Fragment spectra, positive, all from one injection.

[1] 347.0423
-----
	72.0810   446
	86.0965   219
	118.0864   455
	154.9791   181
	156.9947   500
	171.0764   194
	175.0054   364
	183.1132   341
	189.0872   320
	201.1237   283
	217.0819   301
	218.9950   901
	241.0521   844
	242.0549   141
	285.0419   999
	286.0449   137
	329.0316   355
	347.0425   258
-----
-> Probably not a sample metabolite as such: iron adduct ion, FeC12H19O8+. Confidence 0.60. Observed at 0.9 min.

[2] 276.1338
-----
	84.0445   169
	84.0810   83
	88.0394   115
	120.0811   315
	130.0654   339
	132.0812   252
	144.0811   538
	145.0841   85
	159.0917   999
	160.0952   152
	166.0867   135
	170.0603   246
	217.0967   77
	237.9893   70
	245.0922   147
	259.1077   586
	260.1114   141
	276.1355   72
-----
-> Peaks explained: 259.1077 C14H15N2O3+, 159.0917 C10H11N2+, 144.0811 C10H10N+, 130.0654 C9H8N+. [M+H]+ of C14H17N3O3; probably tryptophylalanine, CC(NC(=O)C(N)Cc1c[nH]c2ccccc12)C(=O)O or a near isomer. Class: Carboxylic acids and derivatives. Confidence 0.73. Observed at 1.2 min.
Candidates for C14H17N3O3 [M+H]+, with the chance of each: tryptophylalanine, CC(NC(=O)C(N)Cc1c[nH]c2ccccc12)C(=O)O 0.73; not listed 0.27

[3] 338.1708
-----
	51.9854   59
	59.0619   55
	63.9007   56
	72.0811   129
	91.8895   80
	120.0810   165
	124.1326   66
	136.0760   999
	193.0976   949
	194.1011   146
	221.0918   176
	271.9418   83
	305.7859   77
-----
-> Tentatively Gly-Tyr-Val, CC(C)C(NC(=O)C(Cc1ccc(O)cc1)NC(=O)CN)C(=O)O or a related isomer (C16H23N3O5, [M+H]+). Confidence 0.52. Observed at 1.4 min.
Candidates for C16H23N3O5 [M+H]+, with the chance of each: Gly-Tyr-Val, CC(C)C(NC(=O)C(Cc1ccc(O)cc1)NC(=O)CN)C(=O)O 0.43; Tyr-Gly-Val, CC(C)C(NC(=O)CNC(=O)C(N)Cc1ccc(O)cc1)C(=O)O 0.03; not listed 0.54

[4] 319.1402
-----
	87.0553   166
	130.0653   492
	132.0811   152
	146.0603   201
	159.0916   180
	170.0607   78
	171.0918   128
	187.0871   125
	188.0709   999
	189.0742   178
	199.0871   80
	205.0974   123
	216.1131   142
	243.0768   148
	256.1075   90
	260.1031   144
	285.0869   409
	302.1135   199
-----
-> Fragments: 302.1135 C15H16N3O4+, 188.0709 C11H10NO2+, 159.0916 C10H11N2+, 146.0603 C9H8NO+, 130.0653 C9H8N+, 87.0553 C3H7N2O+. [M+H]+ of C15H18N4O4; probably Asn-Trp, NC(=O)CC(N)C(=O)NC(Cc1c[nH]c2ccccc12)C(=O)O or a near isomer. Class: Carboxylic acids and derivatives. Confidence 0.71. Observed at 1.8 min.
Candidates for C15H18N4O4 [M+H]+, with the chance of each: Asn-Trp, NC(=O)CC(N)C(=O)NC(Cc1c[nH]c2ccccc12)C(=O)O 0.71; not listed 0.29

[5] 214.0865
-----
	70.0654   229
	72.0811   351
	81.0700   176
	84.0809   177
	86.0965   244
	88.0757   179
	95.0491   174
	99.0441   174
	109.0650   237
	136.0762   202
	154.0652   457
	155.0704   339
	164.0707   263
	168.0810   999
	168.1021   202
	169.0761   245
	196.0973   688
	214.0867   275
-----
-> Ion C13H12NO2+, likely [M+H]+ of C13H11NO2; structure open. Observed at 2.1 min.

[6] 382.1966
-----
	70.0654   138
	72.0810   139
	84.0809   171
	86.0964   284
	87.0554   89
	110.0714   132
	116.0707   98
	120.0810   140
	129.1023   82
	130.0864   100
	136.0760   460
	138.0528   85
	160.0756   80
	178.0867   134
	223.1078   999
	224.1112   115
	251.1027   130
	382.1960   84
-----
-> Main product ions: 223.1078 C11H15N2O3+, 136.0760 C8H10NO+, 86.0964 C5H12N+, 84.0809 C5H10N+. Tentatively Ser-Tyr-Ile, CCC(C)C(NC(=O)C(Cc1ccc(O)cc1)NC(=O)C(N)CO)C(=O)O or a related isomer (C18H27N3O6, [M+H]+). Confidence 0.51. Observed at 2.3 min.
Candidates for C18H27N3O6 [M+H]+, with the chance of each: Ser-Tyr-Ile, CCC(C)C(NC(=O)C(Cc1ccc(O)cc1)NC(=O)C(N)CO)C(=O)O 0.17; Ser-Tyr-Leu, CC(C)CC(NC(=O)C(Cc1ccc(O)cc1)NC(=O)C(N)CO)C(=O)O 0.13; not listed 0.70

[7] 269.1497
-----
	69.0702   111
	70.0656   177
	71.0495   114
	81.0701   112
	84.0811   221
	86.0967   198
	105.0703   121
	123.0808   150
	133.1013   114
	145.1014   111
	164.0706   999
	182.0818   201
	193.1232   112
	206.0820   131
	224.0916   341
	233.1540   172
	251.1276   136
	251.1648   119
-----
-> Peaks explained: 224.0916 C11H14NO4+, 164.0706 C9H10NO2+, 84.0811 C5H10N+. Ion C13H21N2O4+, likely [M+NH4]+ of C13H17NO4; structure open. Confidence 0.86. Observed at 2.4 min.

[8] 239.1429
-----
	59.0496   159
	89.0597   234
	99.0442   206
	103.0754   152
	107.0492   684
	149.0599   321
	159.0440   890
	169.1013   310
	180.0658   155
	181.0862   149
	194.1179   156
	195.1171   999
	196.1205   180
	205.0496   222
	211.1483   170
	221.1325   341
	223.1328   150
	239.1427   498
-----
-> Best ion formula, uncertain: C17H19O+. Confidence 0.56. Observed at 2.4 min.
